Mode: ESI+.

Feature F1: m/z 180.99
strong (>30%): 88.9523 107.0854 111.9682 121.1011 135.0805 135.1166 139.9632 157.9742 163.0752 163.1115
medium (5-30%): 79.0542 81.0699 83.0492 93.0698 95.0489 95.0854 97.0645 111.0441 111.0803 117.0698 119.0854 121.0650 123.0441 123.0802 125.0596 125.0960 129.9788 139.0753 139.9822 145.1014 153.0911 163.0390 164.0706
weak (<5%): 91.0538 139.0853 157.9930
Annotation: Unassigned. Eluted at 14.2 min.

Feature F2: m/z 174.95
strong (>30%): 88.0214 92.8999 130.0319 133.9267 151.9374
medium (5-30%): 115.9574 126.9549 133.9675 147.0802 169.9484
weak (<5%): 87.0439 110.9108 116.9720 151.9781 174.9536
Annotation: Likely inorganic or metal-containing ion. Eluted at 15.0 min.

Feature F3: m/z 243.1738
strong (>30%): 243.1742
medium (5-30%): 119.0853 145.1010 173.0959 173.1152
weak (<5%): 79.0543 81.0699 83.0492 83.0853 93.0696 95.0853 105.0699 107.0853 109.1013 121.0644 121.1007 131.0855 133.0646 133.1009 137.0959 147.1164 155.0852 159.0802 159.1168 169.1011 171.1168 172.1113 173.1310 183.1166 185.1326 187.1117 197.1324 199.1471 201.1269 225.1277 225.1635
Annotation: Low-mass fragments fit 172.1113 C12H14N+, 171.1168 C13H15+, 169.1011 C13H13+, 159.1168 C12H15+, 155.0852 C12H11+, 147.1164 C11H15+, 137.0959 C9H13O+, 133.1009 C10H13+, 131.0855 C10H11+, 121.1007 C9H13+, 119.0853 C9H11+, 109.1013 C8H13+, 107.0853 C8H11+, 105.0699 C8H9+, 95.0853 C7H11+, 93.0696 C7H9+, 83.0853 C6H11+, 83.0492 C5H7O+, 81.0699 C6H9+, 79.0543 C6H7+. Eluted at 10.4 min.

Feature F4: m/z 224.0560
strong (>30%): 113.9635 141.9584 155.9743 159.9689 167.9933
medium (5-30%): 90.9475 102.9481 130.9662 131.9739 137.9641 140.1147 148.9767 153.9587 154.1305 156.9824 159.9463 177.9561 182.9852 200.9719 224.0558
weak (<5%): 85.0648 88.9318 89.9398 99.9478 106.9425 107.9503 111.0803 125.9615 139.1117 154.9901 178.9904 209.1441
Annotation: Probably not a sample metabolite as such: iron adduct ion, FeC4H16N4O3+. Eluted at 10.7 min.

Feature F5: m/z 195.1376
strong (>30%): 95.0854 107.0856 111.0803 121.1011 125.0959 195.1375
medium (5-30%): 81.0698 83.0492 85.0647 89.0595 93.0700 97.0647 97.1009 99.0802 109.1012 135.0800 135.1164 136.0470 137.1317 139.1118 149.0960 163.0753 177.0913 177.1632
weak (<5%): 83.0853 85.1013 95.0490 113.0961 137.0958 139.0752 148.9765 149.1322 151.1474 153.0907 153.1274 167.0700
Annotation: Low-mass fragments fit 153.1274 C10H17O+, 151.1474 C11H19+, 149.1322 C11H17+, 149.0960 C10H13O+, 139.1118 C9H15O+, 137.1317 C10H17+, 137.0958 C9H13O+, 135.1164 C10H15+, 135.0800 C9H11O+, 125.0959 C8H13O+, 121.1011 C9H13+, 113.0961 C7H13O+, 111.0803 C7H11O+, 109.1012 C8H13+, 107.0856 C8H11+, 99.0802 C6H11O+, 97.1009 C7H13+, 97.0647 C6H9O+, 95.0854 C7H11+, 95.0490 C6H7O+, 93.0700 C7H9+, 89.0595 C4H9O2+, 85.1013 C6H13+, 85.0647 C5H9O+, 83.0853 C6H11+, 83.0492 C5H7O+, 81.0698 C6H9+. Commonly read as 89.0595 (polyethylene glycol unit), though other structures fit. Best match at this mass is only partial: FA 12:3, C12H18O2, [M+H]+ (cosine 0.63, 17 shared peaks). Eluted at 10.6 min.

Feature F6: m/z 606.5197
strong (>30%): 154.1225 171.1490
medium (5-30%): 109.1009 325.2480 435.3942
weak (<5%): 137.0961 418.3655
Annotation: Low-mass fragments fit 171.1490 C9H19N2O+, 154.1225 C9H16NO+, 109.1009 C8H13+. Eluted at 11.1 min.

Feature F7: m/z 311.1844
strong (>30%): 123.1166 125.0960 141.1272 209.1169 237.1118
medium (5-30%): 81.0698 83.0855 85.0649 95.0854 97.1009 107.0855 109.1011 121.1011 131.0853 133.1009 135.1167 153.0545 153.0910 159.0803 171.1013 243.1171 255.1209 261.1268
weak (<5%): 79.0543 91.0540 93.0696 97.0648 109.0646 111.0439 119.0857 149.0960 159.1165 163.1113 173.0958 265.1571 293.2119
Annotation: Low-mass fragments fit 171.1013 C9H15O3+, 153.0545 C8H9O3+, 141.1272 C9H17O+, 135.1167 C10H15+, 133.1009 C10H13+, 131.0853 C10H11+, 125.0960 C8H13O+, 123.1166 C9H15+, 121.1011 C9H13+, 109.1011 C8H13+, 107.0855 C8H11+, 97.1009 C7H13+, 95.0854 C7H11+, 85.0649 C5H9O+, 83.0855 C6H11+, 81.0698 C6H9+. Eluted at 10.2 min.
